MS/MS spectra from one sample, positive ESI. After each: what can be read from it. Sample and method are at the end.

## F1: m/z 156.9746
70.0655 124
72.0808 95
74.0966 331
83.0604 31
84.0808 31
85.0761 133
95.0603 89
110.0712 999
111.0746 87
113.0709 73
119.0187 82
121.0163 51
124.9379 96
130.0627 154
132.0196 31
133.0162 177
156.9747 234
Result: No confident match or formula. Eluted at 0.2 min.

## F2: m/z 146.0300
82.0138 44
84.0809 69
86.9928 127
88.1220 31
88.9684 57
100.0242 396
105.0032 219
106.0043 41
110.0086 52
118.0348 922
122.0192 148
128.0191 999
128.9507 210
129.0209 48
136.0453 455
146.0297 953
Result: Reads as magnesium adduct ion (MgC3H8NO4+). Confidence 0.95. Eluted at 0.2 min.

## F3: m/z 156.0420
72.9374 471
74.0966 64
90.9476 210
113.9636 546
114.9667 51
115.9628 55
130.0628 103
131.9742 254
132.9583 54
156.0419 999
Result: Reads as inorganic or metal-containing ion. A better scan would help confirm this. Confidence 0.78. Eluted at 0.1 min.

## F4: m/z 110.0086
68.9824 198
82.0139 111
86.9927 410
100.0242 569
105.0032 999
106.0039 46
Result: Reads as magnesium adduct ion (MgC3H4NO2+). Confidence 0.96. Eluted at 0.2 min.

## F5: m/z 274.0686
60.0448 61 C2H6NO+
60.0561 200
70.0654 999 C4H8N+
72.0810 370 C4H10N+
81.0337 134 C5H5O+ loss of C7H8NNaO4
84.0446 118 C4H6NO+ loss of C8H7NaO4
84.0810 543 C5H10N+ loss of C7H3NaO5
86.0602 56 C4H8NO+ loss of C8H5NaO4
89.0421 58
96.0445 59 C5H6NO+ loss of C7H7NaO4
97.0286 147 C5H5O2+ loss of C7H8NNaO3
98.0602 113 C5H8NO+ loss of C7H5NaO4
100.0757 52 C5H10NO+ loss of C7H3NaO4
110.0602 63 C6H8NO+ loss of C6H5NaO4
112.0871 106
114.0662 637
114.1029 121
116.0707 194
121.0284 340 C7H5O2+ loss of C5H8NNaO3
128.0709 113 C6H10NO2+ loss of C6H3NaO3
130.0498 53 C5H8NO3+ loss of C7H5NaO2
130.0862 168
138.0547 59 C7H8NO2+ loss of C5H5NaO3
142.0976 53
158.0929 108
167.0339 116 C8H7O4+ loss of C4H6NNaO
174.9910 193
175.1189 555
193.0018 161
196.0609 54 C9H10NO4+ loss of C3H3NaO
197.0446 100 C9H9O5+ loss of C3H4NNa
215.1389 120
226.0718 113 C10H12NO5+ loss of C2HNa
256.1284 112
257.1603 165
274.0652 60 precursor
Result: Tentative composition C12H13NNaO5+. Another ion of the same compound would help confirm this. Confidence 0.72. Eluted at 0.3 min.

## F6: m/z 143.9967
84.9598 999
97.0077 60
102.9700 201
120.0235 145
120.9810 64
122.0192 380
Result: Reads as inorganic or metal-containing ion. A better scan would help confirm this. Confidence 0.78. Eluted at 0.1 min.

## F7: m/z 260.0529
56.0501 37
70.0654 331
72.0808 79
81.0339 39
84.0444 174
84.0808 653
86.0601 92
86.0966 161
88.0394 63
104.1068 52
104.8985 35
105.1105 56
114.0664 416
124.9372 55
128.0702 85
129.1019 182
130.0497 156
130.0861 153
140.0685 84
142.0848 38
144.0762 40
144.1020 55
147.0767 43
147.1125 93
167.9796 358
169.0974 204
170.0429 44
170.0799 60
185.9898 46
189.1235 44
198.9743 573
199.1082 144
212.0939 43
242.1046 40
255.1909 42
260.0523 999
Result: Low-mass fragments fit 144.0762 C5H10N3O2+, 130.0497 C5H8NO3+, 104.1068 C5H14NO+, 88.0394 C3H6NO2+, 86.0601 C4H8NO+, 84.0444 C4H6NO+, 81.0339 C5H5O+, 72.0808 C4H10N+, 70.0654 C4H8N+, 56.0501 C3H6N+. Often a marker: 84.0444 (glutamate or glutamine fragment), 70.0654 (proline immonium); isomers are possible. Eluted at 0.3 min.

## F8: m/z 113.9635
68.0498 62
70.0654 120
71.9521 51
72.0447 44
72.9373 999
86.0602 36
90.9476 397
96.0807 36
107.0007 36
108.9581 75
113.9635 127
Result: Reads as iron adduct ion (FeC2H4NO+). Confidence 0.97. Eluted at 0.2 min.

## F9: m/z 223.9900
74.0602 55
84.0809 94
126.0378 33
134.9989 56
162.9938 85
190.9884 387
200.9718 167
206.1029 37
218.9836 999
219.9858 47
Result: Reads as metal adduct ion. Confidence 0.58. Eluted at 0.2 min.

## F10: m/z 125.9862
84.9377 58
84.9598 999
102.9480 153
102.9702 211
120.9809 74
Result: Reads as inorganic or metal-containing ion. Confidence 0.80. Eluted at 0.2 min.

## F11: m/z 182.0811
70.0654 39 C4H8N+ loss of C5H4O3
72.0810 40
84.0444 42 C4H6NO+ loss of C5H6O2
87.0441 515 C4H7O2+ loss of C5H5NO
91.0542 78 C7H7+ benzyl/tropylium
95.0492 32
96.0444 549 C5H6NO+ loss of C4H6O2
109.0760 115
110.0601 112 C6H8NO+ loss of C3H4O2
110.0713 31
119.0187 43
119.0491 241 C8H7O+ loss of CH5NO2
123.0440 339 C7H7O2+ loss of C2H5NO
131.0189 89
136.0507 42
136.0758 912 C8H10NO+ tyrosine immonium
138.0550 29
147.0440 170 C9H7O2+ loss of H2O + NH3
154.0351 140
164.0702 36
165.0546 328 C9H9O3+ loss of NH3
177.0249 32
182.0805 999 precursor
Result: Likely Tyrosine, NC(Cc1ccc(O)cc1)C(=O)O (C9H11NO3, [M+H]+). Class: Carboxylic acids and derivatives. Confidence 0.89. Eluted at 0.4 min.
Chance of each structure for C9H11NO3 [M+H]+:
  Tyrosine, NC(Cc1ccc(O)cc1)C(=O)O: 0.89
  other: 0.11

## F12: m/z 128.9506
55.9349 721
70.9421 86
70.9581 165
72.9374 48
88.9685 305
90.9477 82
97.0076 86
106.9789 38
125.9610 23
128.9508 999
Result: Reads as inorganic or metal-containing ion. Confidence 0.80. Eluted at 0.0 min.

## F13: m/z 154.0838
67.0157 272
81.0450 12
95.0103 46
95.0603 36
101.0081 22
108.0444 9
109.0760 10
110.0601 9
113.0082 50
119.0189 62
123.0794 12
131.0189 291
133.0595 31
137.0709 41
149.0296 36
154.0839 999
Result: C6H13NNaO2+; most likely C6H13NO2 as [M+Na]+. No structure assigned. Eluted at 0.3 min.

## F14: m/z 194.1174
58.0656 194 C3H8N+ loss of C8H8O2
107.0491 32 C7H7O+ loss of C4H9NO
135.0439 565 C8H7O2+ loss of C3H9N
194.1176 999 precursor
Result: Tentatively (4-carboxyphenyl)methyl-trimethylazanium, C[N+](C)(C)Cc1ccc(C(=O)O)cc1 (C11H16NO2, [M]+). Confidence 0.58. Eluted at 0.0 min.
Chance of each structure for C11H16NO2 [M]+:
  (4-carboxyphenyl)methyl-trimethylazanium, C[N+](C)(C)Cc1ccc(C(=O)O)cc1: 0.58
  (3-carboxyphenyl)methyl-trimethylazanium, C[N+](C)(C)Cc1cccc(C(=O)O)c1: 0.06
  other: 0.36

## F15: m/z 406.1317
70.0655 27 C4H8N+
84.0809 191 C5H10N+
110.0717 107
114.0661 25
116.0702 34 C5H10NO2+
128.0703 27 C6H10NO2+
130.0859 28 C6H12NO2+
153.8913 19
188.1939 20
203.0531 80 C6H12NaO6+
225.1222 21
225.9728 23
226.0690 124 C8H13NNaO5+ loss of C6H12O6
244.0787 33 C8H15NNaO6+ loss of C6H10O5
334.2221 22
389.1201 25
392.0888 24
406.1319 999 precursor
Result: Tentative composition C14H25NNaO11+. Confidence 0.76. Eluted at 0.3 min.
Chance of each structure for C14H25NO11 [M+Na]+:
  GlcNAcbeta1-3Galbeta, CC(=O)NC1C(OC2C(O)C(O)OC(CO)C2O)OC(CO)C(O)C1O: 0.10
  Glycan Lacto-N-biose, CC(=O)NC1C(O)OC(CO)C(O)C1OC1OC(CO)C(O)C(O)C1O: 0.09
  beta-GalNAc-(1->4)-Gal, CC(=O)NC1C(OC2C(CO)OC(O)C(O)C2O)OC(CO)C(O)C1O: 0.05
  Gal.beta.1-4GlcNAc, CC(=O)NC1C(O)OC(CO)C(OC2OC(CO)C(O)C(O)C2O)C1O: 0.05
  beta-Galp-(1->6)-GlcNAcp, CC(=O)NC1C(O)OC(COC2OC(CO)C(O)C(O)C2O)C(O)C1O: 0.03
  other: 0.68

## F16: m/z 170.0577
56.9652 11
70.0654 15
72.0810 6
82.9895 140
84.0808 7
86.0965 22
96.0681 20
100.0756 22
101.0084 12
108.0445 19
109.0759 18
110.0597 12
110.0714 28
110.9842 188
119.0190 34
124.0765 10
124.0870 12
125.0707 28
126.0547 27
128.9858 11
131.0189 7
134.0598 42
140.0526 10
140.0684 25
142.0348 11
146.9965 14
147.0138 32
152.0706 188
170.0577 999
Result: Tentative composition C6H13KNO2+. Another ion of the same compound would help confirm this. Eluted at 0.3 min.

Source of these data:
Organism or sample type: Mus musculus
Instrument: Q Exactive
Run details: strain: C57BL/6N; setting: chronic disruption of rhythms; latitude and longitude as deposited: 40.10 N, 107.25 W; social defeat: SHC; material: feces; time: day 48; treatment: heat-killed Mycobacterium vaccae immunization (vs vehicle); method: C18 reverse phase, positive mode, Q Exactive
Data set: ONR Primary - Stool
Accession: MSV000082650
